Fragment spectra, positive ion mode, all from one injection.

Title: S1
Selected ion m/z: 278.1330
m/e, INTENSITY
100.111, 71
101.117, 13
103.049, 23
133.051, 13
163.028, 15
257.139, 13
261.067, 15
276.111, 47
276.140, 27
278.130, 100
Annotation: Small ions: 100.111 C6H14N+. Retention 1.8 min.

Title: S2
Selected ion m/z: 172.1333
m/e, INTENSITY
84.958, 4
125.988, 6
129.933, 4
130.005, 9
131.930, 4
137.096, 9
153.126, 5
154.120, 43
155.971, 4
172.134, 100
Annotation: The ion is C9H18NO2+. Retention 1.9 min.

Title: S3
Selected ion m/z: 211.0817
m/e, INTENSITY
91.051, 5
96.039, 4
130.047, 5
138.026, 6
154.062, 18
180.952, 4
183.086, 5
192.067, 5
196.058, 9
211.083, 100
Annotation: Likely formula C8H10N4O3 ([M+H]+, ion C8H11N4O3+). Retention 1.9 min.

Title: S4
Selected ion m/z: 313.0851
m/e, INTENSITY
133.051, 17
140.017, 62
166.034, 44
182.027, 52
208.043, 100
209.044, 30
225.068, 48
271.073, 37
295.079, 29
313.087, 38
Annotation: [M+H]+ of C13H16N2O5S; best candidate, uncertain: Acetaminophen mercapturate, CC(=O)Nc1ccc(O)c(SCC(NC(C)=O)C(=O)O)c1. Likely class: Carboxylic acids and derivatives. Retention 2.1 min.
Candidates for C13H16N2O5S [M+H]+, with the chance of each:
Acetaminophen mercapturate, CC(=O)Nc1ccc(O)c(SCC(NC(C)=O)C(=O)O)c1: 0.70
none of these: 0.30
Peaks:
313.087 precursor
271.073 C11H15N2O4S+ (loss of C2H2O)
225.068 C10H13N2O2S+ (loss of C3H4O3)
208.043 C10H10NO2S+ (loss of C3H7NO3)
182.027 C8H8NO2S+ (loss of C5H9NO3)
133.051 C8H7NO+•

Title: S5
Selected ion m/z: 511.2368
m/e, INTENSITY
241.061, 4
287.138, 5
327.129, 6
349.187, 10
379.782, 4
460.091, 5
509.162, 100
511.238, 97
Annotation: Ion formula probably C20H40NaO13+. This ion alone may not settle the call. Retention 2.2 min.

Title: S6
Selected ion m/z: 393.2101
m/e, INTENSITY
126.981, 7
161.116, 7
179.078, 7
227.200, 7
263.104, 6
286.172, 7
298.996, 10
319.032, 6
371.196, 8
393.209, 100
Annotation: Ion formula probably C17H30N4NaO5+. This ion alone may not settle the call. Retention 2.3 min.

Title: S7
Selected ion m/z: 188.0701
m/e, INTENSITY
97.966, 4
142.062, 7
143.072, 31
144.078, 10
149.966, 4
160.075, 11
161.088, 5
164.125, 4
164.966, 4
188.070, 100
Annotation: The ion is C11H10NO2+. Retention 2.7 min.

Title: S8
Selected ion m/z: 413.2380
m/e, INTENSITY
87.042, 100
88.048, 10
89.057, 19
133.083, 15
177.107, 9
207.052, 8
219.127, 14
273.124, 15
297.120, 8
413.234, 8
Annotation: Ion formula probably C18H37O10+. A better scan would help confirm this. Much of the strong signal is not assigned to this ion. Retention 2.9 min.

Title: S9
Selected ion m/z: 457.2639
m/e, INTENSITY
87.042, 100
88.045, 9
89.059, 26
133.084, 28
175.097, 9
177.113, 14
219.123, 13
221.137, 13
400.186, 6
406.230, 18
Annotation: The ion is C20H41O11+. A better scan would help confirm this. Much of the strong signal is not assigned to this ion. Retention 3.0 min.

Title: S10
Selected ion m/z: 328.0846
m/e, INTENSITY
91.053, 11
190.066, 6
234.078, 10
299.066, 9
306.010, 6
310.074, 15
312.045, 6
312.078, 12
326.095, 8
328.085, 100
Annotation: Losses from the precursor: H2O to 310.074. Retention 3.9 min.

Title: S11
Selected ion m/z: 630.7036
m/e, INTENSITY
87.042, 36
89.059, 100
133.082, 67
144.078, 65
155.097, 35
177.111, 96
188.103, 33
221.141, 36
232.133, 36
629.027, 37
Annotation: Small ions: 89.059 C4H9O2+. Commonly read as 89.059 (polyethylene glycol unit), though other structures fit. Retention 3.9 min.

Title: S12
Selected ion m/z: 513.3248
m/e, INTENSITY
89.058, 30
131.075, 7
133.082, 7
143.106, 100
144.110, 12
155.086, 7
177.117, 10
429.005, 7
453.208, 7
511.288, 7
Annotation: Ion formula probably C24H49O11+. A better scan would help confirm this. Retention 4.3 min.
Peaks:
155.086 C12H11+
143.106 C8H15O2+

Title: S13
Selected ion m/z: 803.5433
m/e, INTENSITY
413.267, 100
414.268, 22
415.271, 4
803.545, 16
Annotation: The ion is C48H76NaO8+. A better scan would help confirm this. Retention 5.1 min.

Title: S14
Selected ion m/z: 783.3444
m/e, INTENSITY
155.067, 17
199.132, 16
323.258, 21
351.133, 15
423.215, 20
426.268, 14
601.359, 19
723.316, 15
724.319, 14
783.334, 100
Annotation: Ion formula probably C36H56NaO17+. A better scan would help confirm this. Retention 5.3 min.

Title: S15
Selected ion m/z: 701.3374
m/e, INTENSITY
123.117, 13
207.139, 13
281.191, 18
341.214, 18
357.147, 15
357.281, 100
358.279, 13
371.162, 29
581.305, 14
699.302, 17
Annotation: Ion formula probably C34H53O15+. This ion alone may not settle the call. Retention 5.3 min.

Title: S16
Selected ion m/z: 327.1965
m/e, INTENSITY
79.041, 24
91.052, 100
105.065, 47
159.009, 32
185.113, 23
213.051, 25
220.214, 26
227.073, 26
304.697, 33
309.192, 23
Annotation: The ion is C21H27O3+. A better scan would help confirm this. Much of the strong signal is not assigned to this ion. Retention 5.4 min.

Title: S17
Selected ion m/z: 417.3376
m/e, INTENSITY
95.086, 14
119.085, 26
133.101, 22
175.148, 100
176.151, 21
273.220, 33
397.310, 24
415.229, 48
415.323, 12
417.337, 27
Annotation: Likely formula C27H44O3 ([M+H]+, ion C27H45O3+). Retention 5.4 min.
Candidates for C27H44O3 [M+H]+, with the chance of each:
CC1CCC2(OC1)OC1CC3C4CCC5CCC(O)CC5(C)C4CCC3(C)C1C2C: 0.10
Tigogenin, CC1CCC2(OC1)OC1CC3C4CCC5CC(O)CCC5(C)C4CCC3(C)C1C2C: 0.07
none of these: 0.83
Peaks:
417.337 precursor
273.220 C19H29O+ (loss of C8H16O2)
175.148 C13H19+
133.101 C10H13+
119.085 C9H11+
95.086 C7H11+

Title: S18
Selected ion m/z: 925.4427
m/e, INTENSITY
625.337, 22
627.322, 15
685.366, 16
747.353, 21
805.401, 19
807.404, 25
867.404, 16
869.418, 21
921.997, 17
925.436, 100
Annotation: Ion formula probably C44H70NaO19+. A better scan would help confirm this. Retention 6.0 min.
Peaks:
925.436 precursor
807.404 C38H63O18+ (loss of C6H7NaO)
747.353 C37H56NaO14+ (loss of C7H14O5)
685.366 C31H57O16+

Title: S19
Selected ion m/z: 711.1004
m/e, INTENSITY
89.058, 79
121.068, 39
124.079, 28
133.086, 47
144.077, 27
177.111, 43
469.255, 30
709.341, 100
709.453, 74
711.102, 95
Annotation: No confident match or formula. Retention 6.1 min.

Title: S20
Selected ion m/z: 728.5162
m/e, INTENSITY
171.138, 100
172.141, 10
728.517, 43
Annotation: Likely formula C36H70O13 ([M+NH4]+, ion C36H74NO13+). This ion alone may not settle the call. Retention 7.0 min.
Peaks:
728.517 precursor
171.138 C10H19O2+

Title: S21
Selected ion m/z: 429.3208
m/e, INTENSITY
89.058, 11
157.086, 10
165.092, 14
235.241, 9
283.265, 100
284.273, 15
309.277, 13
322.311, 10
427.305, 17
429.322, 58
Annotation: Ion formula probably C24H45O6+. A better scan would help confirm this. Retention 7.5 min.

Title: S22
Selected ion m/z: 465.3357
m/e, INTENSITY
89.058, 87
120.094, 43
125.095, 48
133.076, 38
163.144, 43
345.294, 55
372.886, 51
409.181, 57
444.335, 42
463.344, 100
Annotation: Ion formula probably C29H46NaO3+. This ion alone may not settle the call. Much of the strong signal is not assigned to this ion. Retention 7.8 min.

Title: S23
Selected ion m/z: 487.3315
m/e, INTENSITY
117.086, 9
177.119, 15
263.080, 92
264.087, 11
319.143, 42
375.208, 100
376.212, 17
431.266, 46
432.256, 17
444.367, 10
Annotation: The ion is C30H48O3P+. A better scan would help confirm this. Retention 8.5 min.

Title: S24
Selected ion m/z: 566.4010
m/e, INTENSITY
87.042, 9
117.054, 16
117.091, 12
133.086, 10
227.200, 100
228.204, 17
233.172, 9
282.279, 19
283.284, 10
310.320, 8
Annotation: Small ions: 133.086 C6H13O3+, 117.054 C5H9O3+. Retention 8.6 min.

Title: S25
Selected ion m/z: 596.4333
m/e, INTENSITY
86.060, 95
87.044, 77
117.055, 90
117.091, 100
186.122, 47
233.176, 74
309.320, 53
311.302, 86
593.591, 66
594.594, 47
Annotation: Small ions: 117.091 C6H13O2+, 117.055 C5H9O3+, 87.044 C4H7O2+, 86.060 C4H8NO+. Retention 8.7 min.

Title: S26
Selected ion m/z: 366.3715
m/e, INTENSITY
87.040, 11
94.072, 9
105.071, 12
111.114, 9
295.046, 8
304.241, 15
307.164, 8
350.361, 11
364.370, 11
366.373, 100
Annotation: Ion formula probably C24H48NO+. A better scan would help confirm this. Retention 8.9 min.

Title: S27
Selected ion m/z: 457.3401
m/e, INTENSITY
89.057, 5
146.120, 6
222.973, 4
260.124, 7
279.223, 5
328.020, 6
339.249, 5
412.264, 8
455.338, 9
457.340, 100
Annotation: Ion formula probably C28H45N2O3+. A better scan would help confirm this. Retention 9.7 min.

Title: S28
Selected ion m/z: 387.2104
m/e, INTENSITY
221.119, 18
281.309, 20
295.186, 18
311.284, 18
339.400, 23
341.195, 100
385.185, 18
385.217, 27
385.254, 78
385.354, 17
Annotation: Ion formula probably C22H31N2O2S+. A better scan would help confirm this. Retention 10.5 min.

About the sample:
Source: Homo sapiens
Mass spectrometer: maXis
Study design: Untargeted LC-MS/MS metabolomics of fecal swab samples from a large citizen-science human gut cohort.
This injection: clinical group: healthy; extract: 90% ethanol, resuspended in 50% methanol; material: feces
Project: AmericanGut3K dataset
Accession: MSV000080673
